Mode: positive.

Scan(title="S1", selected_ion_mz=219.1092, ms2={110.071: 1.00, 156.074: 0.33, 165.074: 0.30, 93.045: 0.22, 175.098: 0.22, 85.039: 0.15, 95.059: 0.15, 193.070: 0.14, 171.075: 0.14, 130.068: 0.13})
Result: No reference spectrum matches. No formula scored well. Low-mass fragments fit 85.039 C3H5N2O+. Eluted at 0.7 min.

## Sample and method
Sample origin: Pseudomonas aeruginosa
Mass spectrometer: maXis
Preparation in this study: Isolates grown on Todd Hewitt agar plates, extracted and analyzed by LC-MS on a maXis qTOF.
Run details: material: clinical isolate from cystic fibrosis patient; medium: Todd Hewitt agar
Title: CF Strains Todd Hewitt Agar
MassIVE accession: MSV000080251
